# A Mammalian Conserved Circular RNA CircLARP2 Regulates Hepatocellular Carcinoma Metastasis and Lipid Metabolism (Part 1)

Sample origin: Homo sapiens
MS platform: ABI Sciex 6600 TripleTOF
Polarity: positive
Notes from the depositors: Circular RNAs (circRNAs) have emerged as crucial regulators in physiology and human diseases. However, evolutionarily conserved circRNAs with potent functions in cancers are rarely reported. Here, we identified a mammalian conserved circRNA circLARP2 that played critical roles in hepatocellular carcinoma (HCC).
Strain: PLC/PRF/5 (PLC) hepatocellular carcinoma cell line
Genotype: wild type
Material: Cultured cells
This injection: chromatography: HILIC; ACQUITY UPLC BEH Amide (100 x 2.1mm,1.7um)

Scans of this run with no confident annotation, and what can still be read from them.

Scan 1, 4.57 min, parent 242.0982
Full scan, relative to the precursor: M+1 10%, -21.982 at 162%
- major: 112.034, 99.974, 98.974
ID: Best ion formula, uncertain: C9H17NNaO5+. This scan alone may not settle the call. Much of the strong signal is not assigned to this ion.

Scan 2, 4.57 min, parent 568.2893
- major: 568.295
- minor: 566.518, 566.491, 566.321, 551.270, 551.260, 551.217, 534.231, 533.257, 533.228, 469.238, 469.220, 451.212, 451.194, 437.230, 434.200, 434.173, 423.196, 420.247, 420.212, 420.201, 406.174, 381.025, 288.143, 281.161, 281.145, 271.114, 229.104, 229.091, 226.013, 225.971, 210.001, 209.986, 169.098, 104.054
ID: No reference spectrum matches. Ranked ion formulas (unconfirmed): C32H42NO8+ (score 0.44, explains 72%). Precursor loses NH3 to 551.260.

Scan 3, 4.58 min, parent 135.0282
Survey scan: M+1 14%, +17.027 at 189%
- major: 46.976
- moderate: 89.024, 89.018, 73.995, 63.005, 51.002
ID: Best ion formula, uncertain: C5H9O2S+. What was isolated is the M+2 isotope of that ion.

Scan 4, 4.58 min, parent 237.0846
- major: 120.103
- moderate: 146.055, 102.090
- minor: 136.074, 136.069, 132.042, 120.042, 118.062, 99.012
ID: Best ion formula, uncertain: C11H13N2O4+. This spectrum alone may not be enough to confirm it. Much of the strong signal is not assigned to this ion. The spectrum may be mixed.

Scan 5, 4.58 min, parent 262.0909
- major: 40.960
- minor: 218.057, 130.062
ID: Best ion formula, uncertain: C9H13N5NaO3+. Another ion of the same compound would help confirm this. Much of the strong signal is not assigned to this ion. The spectrum may be mixed.

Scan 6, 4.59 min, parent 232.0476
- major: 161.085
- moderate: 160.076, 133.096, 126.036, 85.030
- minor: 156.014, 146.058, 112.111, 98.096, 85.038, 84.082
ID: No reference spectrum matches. No confident formula. Fragments with one fitting formula: 84.082 C5H10N+. The spectrum may be mixed.

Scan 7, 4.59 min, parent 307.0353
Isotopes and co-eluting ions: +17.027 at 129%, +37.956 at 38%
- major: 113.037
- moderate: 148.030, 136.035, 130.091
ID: Best ion formula, uncertain: C16H12KO4+. Another ion of the same compound would help confirm this.

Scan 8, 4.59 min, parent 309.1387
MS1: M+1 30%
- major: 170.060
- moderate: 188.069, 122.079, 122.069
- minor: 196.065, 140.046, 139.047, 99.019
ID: Likely Cc1ncc(C[n+]2c(CCO)sc(CCO)c2C)c(N)n1 (C14H21N4O2S, [M]+). Class: Diazines. Estimated probability 0.73.
Candidates for C14H21N4O2S [M]+, with the chance of each: Cc1ncc(C[n+]2c(CCO)sc(CCO)c2C)c(N)n1: 73%; other: 27%

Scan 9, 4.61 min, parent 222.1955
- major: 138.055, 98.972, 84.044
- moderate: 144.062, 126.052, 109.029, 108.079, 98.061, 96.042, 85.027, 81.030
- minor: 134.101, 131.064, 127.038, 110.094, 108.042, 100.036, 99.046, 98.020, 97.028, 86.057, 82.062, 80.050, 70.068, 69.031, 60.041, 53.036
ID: Best ion formula, uncertain: C13H24N3+. This spectrum alone may not be enough to confirm it. Much of the strong signal is not assigned to this ion. The spectrum may be mixed.

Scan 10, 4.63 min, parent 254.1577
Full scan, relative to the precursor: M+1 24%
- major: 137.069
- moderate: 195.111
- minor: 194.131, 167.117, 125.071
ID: Best ion formula, uncertain: C10H24NO6+. This spectrum alone may not be enough to confirm it. Estimated probability 0.63.

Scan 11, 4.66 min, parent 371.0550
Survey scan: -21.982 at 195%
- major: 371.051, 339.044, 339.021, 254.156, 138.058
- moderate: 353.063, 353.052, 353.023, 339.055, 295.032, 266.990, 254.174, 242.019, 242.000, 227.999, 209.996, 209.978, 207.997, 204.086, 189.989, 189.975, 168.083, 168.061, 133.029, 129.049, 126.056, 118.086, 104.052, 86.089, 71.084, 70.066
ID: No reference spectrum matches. No confident formula. Fragments with one fitting formula: 118.086 C5H12NO2+, 71.084 C5H11+, 70.066 C4H8N+. Often a marker: 70.066 (proline immonium); isomers are possible.

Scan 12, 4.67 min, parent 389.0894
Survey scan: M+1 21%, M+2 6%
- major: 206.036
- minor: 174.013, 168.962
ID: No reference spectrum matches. Ranked ion formulas (unconfirmed): C16H21O9S+ (score 0.27, explains 82%).

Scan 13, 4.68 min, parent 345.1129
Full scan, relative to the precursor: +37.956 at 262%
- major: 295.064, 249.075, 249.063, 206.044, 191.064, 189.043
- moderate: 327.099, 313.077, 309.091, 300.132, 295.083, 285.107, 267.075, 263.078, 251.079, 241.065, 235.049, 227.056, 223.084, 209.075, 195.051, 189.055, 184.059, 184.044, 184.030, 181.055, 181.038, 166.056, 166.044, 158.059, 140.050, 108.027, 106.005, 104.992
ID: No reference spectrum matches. No confident formula. Precursor loses 2 H2O to 309.091.

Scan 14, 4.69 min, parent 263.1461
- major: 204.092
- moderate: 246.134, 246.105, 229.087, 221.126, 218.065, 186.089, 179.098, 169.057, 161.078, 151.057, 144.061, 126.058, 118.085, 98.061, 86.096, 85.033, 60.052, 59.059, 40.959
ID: Best ion formula, uncertain: C8H19N6O4+. The spectrum may be mixed.

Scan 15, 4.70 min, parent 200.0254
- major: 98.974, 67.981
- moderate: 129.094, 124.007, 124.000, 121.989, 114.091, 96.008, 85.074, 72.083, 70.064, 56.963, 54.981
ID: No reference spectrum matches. No confident formula.

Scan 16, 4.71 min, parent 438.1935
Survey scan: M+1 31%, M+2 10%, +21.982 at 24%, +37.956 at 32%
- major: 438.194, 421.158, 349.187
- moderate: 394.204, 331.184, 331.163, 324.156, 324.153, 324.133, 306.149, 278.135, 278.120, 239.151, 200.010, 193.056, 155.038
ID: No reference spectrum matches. No confident formula. Precursor loses CO2 to 394.204, C5H8O4 to 306.149.
